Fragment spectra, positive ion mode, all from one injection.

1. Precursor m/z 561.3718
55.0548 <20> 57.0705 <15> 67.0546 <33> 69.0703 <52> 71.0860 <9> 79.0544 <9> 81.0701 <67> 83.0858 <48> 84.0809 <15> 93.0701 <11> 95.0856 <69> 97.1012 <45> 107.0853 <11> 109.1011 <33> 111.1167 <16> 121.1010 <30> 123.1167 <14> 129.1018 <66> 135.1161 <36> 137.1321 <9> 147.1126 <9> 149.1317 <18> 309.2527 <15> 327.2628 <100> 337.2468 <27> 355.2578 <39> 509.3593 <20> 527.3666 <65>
Small ions: 149.1317 C11H17+, 147.1126 C6H15N2O2+, 137.1321 C10H17+, 135.1161 C10H15+, 129.1018 C6H13N2O+, 121.1010 C9H13+, 111.1167 C8H15+, 109.1011 C8H13+, 107.0853 C8H11+, 97.1012 C7H13+, 95.0856 C7H11+, 93.0701 C7H9+, 84.0809 C5H10N+, 83.0858 C6H11+, 81.0701 C6H9+, 79.0544 C6H7+, 71.0860 C5H11+, 69.0703 C5H9+, 67.0546 C5H7+. Tentative formulas, best first: C28H53N2O9+ (score 0.42, explains 93%). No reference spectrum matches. Observed at 1338 s.

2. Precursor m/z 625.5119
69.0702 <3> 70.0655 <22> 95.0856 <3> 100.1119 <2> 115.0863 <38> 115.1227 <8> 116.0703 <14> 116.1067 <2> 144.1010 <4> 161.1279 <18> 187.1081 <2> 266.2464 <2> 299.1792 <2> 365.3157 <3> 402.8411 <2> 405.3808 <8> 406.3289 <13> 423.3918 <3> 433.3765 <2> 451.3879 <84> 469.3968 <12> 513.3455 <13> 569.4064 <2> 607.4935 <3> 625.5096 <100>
Small ions: 116.0703 C5H10NO2+, 115.1227 C6H15N2+, 115.0863 C5H11N2O+, 70.0655 C4H8N+. Formula: undetermined. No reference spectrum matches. Observed at 1300 s.

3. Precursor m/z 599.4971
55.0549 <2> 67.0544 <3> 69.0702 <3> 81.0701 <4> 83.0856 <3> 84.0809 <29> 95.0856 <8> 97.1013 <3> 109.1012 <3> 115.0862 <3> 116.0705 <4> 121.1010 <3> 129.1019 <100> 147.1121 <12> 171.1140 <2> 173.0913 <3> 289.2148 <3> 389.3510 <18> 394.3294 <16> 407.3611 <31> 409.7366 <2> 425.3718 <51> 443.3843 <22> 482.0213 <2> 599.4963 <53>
Tentative formulas, best first: C34H67N2O6+ (score 0.56, explains 94%). Under C34H67N2O6+: main product ions: 443.3843 C25H51N2O4+, 425.3718 C25H49N2O3+, 407.3611 C25H47N2O2+, 147.1121 C6H15N2O2+, 129.1019 C6H13N2O+, 116.0705 C5H10NO2+, 95.0856 C7H11+, 84.0809 C5H10N+, 81.0701 C6H9+. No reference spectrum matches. Observed at 1331 s.

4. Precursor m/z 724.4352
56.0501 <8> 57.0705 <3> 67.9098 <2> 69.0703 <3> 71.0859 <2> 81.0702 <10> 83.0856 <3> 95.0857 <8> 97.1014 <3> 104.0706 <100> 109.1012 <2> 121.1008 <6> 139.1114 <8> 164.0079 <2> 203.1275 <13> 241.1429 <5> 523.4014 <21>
Tentative formulas, best first: C35H67NO12P+ (score 0.58, explains 94%); C40H63NNaO9+ (score 0.14, explains 97%). Under C35H67NO12P+: assigned ions: 241.1429 C13H21O4+, 203.1275 C10H19O4+, 139.1114 C9H15O+, 121.1008 C9H13+, 104.0706 C4H10NO2+, 95.0857 C7H11+, 81.0702 C6H9+, 56.0501 C3H6N+. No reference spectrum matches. Observed at 1317 s.

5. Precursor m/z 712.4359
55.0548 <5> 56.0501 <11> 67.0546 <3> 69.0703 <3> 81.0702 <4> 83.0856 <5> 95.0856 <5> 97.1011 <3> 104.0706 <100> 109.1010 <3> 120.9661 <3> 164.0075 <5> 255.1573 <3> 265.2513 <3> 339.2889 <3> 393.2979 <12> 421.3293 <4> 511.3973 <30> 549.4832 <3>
Small ions: 104.0706 C4H10NO2+, 95.0856 C7H11+, 83.0856 C6H11+, 56.0501 C3H6N+, 55.0548 C4H7+. Tentative formulas, best first: C39H63NNaO9+ (score 0.16, explains 91%). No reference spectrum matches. Observed at 1340 s.

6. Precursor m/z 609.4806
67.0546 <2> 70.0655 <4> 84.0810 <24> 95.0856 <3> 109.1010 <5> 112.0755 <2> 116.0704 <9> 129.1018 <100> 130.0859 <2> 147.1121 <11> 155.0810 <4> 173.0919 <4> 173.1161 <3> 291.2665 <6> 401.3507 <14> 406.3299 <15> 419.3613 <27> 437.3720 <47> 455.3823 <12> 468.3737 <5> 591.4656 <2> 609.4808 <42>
Ion formula probably C35H65N2O6+. Observed at 1320 s.
Peak assignments: 70.0655: C4H8N+; 84.0810: C5H10N+; 109.1010: C8H13+; 116.0704: C5H10NO2+; 129.1018: C6H13N2O+; 147.1121: C6H15N2O2+; 155.0810: C7H11N2O2+; 401.3507: C26H45N2O+; 406.3299: C25H44NO3+; 419.3613: C26H47N2O2+; 437.3720: C26H49N2O3+; 455.3823: C26H51N2O4+; 609.4808: precursor

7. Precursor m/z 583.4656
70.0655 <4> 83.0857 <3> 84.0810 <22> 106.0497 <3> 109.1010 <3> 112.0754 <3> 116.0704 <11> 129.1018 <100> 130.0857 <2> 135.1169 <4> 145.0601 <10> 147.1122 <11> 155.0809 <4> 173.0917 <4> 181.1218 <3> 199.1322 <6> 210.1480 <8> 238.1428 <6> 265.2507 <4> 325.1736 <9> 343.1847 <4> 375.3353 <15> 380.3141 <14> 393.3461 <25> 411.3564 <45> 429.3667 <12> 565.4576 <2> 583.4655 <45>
Tentative formulas, best first: C33H63N2O6+ (score 0.68, explains 93%). Top candidate: [M+H]+ of C33H62N2O6. Under C33H63N2O6+: assigned ions: 429.3667 C24H49N2O4+, 411.3564 C24H47N2O3+, 393.3461 C24H45N2O2+, 380.3141 C23H42NO3+, 375.3353 C24H43N2O+, 238.1428 C13H20NO3+, 210.1480 C12H20NO2+, 199.1322 C11H19O3+, 173.0917 C7H13N2O3+, 147.1122 C6H15N2O2+, 145.0601 C5H9N2O3+, 129.1018 C6H13N2O+, 116.0704 C5H10NO2+, 84.0810 C5H10N+. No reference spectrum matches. Observed at 1328 s.

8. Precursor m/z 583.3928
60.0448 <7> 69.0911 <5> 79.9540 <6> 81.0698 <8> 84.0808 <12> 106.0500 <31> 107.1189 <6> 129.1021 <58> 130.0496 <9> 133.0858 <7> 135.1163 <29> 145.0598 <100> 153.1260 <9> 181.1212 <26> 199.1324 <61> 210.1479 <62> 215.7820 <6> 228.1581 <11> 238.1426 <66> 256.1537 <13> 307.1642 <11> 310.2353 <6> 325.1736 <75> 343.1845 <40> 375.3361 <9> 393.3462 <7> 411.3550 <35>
Small ions: 135.1163 C10H15+, 133.0858 C6H13O3+, 130.0496 C5H8NO3+, 129.1021 C6H13N2O+, 106.0500 C3H8NO3+, 84.0808 C5H10N+, 81.0698 C6H9+, 60.0448 C2H6NO+. Formula: undetermined. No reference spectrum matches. Observed at 1309 s.

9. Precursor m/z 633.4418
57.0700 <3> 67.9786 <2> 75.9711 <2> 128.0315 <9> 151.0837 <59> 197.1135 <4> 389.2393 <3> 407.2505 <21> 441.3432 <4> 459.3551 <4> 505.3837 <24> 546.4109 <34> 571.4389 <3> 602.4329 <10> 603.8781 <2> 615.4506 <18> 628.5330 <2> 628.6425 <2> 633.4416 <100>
[M+Na]+ of C34H62N2O7; a weak lead is CCCCC=CCCCCCCCC(=O)OC(CCCCCCC)CCCCCCC(=O)NCC(=O)NC(CO)C(=O)O or something close to it. Another ion of the same compound would help confirm this. Observed at 1295 s.
Peak assignments: 57.0700: C4H9+; 128.0315: C3H7NNaO3+; 151.0837: C6H12N2NaO+; 197.1135: C6H17N2O5+; 389.2393: C20H34N2NaO4+; 407.2505: C20H36N2NaO5+; 441.3432: C26H46N2NaO2+; 459.3551: C26H48N2NaO3+; 505.3837: C26H53N2O7+; 546.4109: C31H57NNaO5+ (loss of C3H5NO2); 633.4416: precursor

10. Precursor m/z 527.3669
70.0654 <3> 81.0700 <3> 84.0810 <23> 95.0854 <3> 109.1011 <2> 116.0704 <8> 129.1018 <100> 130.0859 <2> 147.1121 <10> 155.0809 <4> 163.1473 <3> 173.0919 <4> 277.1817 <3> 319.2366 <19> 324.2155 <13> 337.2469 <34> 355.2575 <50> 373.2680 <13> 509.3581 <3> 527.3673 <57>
Ion formula probably C28H51N2O7+. Observed at 1333 s.
Peak assignments: 84.0810: C5H10N+; 116.0704: C5H10NO2+; 129.1018: C6H13N2O+; 147.1121: C6H15N2O2+; 155.0809: C7H11N2O2+; 319.2366: C19H31N2O2+; 324.2155: C18H30NO4+; 337.2469: C19H33N2O3+; 355.2575: C19H35N2O4+; 373.2680: C19H37N2O5+; 527.3673: precursor

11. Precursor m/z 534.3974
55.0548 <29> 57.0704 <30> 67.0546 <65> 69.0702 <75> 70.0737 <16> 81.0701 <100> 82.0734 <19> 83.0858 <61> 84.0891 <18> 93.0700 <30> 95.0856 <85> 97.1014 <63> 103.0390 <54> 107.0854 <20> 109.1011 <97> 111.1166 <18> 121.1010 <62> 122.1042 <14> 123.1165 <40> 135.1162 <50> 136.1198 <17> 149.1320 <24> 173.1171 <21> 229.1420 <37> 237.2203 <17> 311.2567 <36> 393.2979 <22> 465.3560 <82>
Ion formula probably C28H56NO8+. Observed at 1342 s.
Peak assignments: 55.0548: C4H7+; 57.0704: C4H9+; 67.0546: C5H7+; 69.0702: C5H9+; 81.0701: C6H9+; 83.0858: C6H11+; 93.0700: C7H9+; 95.0856: C7H11+; 97.1014: C7H13+; 103.0390: C4H7O3+; 107.0854: C8H11+; 109.1011: C8H13+; 111.1166: C8H15+; 121.1010: C9H13+; 135.1162: C10H15+; 149.1320: C11H17+; 173.1171: C9H17O3+; 237.2203: C16H29O+; 311.2567: C19H35O3+

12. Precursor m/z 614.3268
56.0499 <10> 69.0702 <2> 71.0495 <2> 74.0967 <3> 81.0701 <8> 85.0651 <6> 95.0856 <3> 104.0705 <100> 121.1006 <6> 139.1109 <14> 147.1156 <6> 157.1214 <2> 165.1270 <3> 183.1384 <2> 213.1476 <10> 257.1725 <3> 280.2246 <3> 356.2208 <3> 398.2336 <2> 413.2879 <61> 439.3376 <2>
Small ions: 121.1006 C9H13+, 104.0705 C4H10NO2+, 85.0651 C5H9O+, 81.0701 C6H9+, 56.0499 C3H6N+. Formula: undetermined. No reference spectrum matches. Observed at 1308 s.

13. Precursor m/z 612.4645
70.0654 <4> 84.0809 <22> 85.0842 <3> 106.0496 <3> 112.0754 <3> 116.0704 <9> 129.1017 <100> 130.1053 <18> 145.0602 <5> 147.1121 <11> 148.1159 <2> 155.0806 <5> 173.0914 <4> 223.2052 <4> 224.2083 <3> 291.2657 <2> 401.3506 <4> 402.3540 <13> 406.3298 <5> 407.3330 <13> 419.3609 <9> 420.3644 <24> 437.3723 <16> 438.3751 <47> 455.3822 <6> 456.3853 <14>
Ion C34H63N2O7+, likely [M+H]+ of C34H62N2O7; structure open. What was isolated is the M+1 isotope of that ion. Observed at 1298 s.

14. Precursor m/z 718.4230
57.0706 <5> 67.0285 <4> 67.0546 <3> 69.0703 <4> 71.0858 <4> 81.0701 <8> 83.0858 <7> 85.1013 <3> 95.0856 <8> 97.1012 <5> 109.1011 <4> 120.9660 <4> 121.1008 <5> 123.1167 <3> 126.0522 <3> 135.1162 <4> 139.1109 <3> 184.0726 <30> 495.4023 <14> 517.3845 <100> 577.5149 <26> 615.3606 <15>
Small ions: 97.1012 C7H13+, 95.0856 C7H11+, 83.0858 C6H11+, 81.0701 C6H9+. Formula: undetermined. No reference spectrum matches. Observed at 1311 s.

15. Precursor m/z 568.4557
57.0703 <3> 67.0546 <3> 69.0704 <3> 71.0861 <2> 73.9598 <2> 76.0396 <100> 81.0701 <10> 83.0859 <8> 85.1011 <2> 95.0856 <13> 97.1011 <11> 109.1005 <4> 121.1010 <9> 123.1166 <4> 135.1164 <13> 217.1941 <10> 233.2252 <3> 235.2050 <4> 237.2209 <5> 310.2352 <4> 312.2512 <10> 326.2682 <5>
Ion formula probably C33H62NO6+. Observed at 1334 s.
Peak assignments: 76.0396: C2H6NO2+; 81.0701: C6H9+; 83.0859: C6H11+; 95.0856: C7H11+; 97.1011: C7H13+; 109.1005: C8H13+; 121.1010: C9H13+; 135.1164: C10H15+; 217.1941: C16H25+; 235.2050: C16H27O+; 237.2209: C16H29O+; 326.2682: C19H36NO3+

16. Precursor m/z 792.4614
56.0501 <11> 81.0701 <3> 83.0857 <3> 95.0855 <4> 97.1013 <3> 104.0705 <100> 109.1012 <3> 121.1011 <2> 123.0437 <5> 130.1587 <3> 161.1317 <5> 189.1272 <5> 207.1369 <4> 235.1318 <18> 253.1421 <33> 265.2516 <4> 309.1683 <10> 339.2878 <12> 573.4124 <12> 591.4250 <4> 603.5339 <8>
Small ions: 161.1317 C12H17+, 104.0705 C4H10NO2+, 56.0501 C3H6N+. Formula: undetermined. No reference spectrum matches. Observed at 1323 s.

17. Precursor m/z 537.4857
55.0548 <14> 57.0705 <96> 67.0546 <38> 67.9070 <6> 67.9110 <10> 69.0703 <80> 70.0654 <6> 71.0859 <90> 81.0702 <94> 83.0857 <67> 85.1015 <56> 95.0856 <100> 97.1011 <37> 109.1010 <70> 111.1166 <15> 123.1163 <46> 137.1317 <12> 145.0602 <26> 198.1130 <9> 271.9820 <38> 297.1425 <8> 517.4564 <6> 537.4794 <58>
Tentative formulas, best first: C34H65O4+ (score 0.89, explains 79%). Top candidate: [M+H]+ of C34H64O4. Under C34H65O4+: assigned ions: 137.1317 C10H17+, 111.1166 C8H15+, 109.1010 C8H13+, 97.1011 C7H13+, 95.0856 C7H11+, 85.1015 C6H13+, 83.0857 C6H11+, 81.0702 C6H9+, 71.0859 C5H11+, 69.0703 C5H9+, 67.0546 C5H7+, 57.0705 C4H9+, 55.0548 C4H7+. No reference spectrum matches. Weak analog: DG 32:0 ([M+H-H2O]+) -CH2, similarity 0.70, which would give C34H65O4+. Observed at 1324 s.

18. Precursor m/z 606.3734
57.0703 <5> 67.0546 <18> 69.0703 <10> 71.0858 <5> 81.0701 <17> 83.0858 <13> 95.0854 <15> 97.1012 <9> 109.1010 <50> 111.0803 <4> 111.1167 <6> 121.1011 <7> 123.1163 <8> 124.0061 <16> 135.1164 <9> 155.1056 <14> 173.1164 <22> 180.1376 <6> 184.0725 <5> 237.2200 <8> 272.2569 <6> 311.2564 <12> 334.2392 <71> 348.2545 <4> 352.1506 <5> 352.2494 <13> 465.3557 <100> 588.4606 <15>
Ion formula probably C30H57NO9P+. Observed at 1315 s.
Peak assignments: 57.0703: C4H9+; 67.0546: C5H7+; 69.0703: C5H9+; 71.0858: C5H11+; 81.0701: C6H9+; 83.0858: C6H11+; 95.0854: C7H11+; 97.1012: C7H13+; 109.1010: C8H13+; 111.0803: C7H11O+; 111.1167: C8H15+; 121.1011: C9H13+; 135.1164: C10H15+; 155.1056: C9H15O2+; 173.1164: C9H17O3+; 180.1376: C11H18NO+; 184.0725: C5H15NO4P+; 352.1506: C14H27NO7P+; 465.3557: C28H49O5+

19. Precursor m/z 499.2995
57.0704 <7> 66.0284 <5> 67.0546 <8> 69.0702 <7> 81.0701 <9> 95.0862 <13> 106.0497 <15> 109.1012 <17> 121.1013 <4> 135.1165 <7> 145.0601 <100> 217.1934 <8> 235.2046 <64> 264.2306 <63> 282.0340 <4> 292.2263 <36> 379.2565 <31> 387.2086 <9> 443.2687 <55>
Small ions: 145.0601 C5H9N2O3+, 135.1165 C10H15+, 109.1012 C8H13+, 106.0497 C3H8NO3+, 81.0701 C6H9+, 69.0702 C5H9+, 67.0546 C5H7+, 57.0704 C4H9+. Formula: undetermined. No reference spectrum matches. Observed at 1334 s.

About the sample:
Source: Roseibacterium elongatum
Acquired on: Q Exactive Plus
Preparation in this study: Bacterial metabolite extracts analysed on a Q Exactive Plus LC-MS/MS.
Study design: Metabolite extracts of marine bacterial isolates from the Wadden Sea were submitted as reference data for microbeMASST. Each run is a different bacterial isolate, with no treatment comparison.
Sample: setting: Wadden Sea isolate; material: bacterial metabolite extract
Data set: microbeMASST submission MPI Bremen
MassIVE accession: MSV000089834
